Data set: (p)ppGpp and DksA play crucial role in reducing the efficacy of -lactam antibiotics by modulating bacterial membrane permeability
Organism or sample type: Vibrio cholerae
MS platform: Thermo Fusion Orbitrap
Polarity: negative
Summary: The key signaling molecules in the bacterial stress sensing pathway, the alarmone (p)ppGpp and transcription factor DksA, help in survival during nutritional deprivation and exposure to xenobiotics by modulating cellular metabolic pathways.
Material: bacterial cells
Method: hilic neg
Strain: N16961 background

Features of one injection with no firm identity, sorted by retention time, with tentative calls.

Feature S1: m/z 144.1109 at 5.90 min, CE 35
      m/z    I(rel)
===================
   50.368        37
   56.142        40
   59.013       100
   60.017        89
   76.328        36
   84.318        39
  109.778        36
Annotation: Tentative composition C8H15O2-. The selected precursor is its M+1 isotope peak.

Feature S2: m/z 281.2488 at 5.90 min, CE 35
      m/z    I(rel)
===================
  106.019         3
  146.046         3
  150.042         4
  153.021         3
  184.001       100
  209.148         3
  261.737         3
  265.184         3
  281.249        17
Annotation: Tentative composition C18H33O2-. Much of the strong signal is not assigned to this ion. The spectrum may be mixed.

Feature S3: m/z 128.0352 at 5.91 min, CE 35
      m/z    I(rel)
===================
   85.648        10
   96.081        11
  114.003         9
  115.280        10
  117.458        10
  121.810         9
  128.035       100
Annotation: Composition C5H6NO3-; not identified further. This ion alone may not settle the call.

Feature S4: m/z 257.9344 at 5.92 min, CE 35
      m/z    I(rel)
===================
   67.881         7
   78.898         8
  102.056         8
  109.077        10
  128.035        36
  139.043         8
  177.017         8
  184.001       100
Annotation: No formula scored well. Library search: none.

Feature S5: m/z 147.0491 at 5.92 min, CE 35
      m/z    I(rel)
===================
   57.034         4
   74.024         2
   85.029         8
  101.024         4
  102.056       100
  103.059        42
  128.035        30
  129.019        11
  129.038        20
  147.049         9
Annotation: [M-H]- of C5H9NO4, probably glutamic acid, NC(CCC(=O)O)C(=O)O. The selected precursor is its M+1 isotope peak.

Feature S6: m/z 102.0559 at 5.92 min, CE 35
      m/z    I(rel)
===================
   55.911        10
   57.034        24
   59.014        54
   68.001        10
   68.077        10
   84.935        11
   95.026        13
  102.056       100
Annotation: Ion C4H8NO2-, likely [M-H]- of C4H9NO2; structure open. This scan alone may not settle the call.
Annotated peaks: 102.056 C4H8NO2- precursor | 59.014 C2H3O2- | 57.034 C3H5O-

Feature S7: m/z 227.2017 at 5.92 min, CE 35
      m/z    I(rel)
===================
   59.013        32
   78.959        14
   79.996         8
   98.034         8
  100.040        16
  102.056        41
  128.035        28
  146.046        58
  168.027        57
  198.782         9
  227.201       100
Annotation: Ion C14H27O2-, likely [M-H]- of C14H28O2; structure open. Much of the strong signal is not assigned to this ion.

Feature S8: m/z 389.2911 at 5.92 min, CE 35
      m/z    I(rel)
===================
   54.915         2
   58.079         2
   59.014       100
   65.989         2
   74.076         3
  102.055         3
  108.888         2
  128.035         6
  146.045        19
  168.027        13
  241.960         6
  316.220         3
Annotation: Tentative composition C21H41O6-.
Annotated peaks: 59.014 C2H3O2-
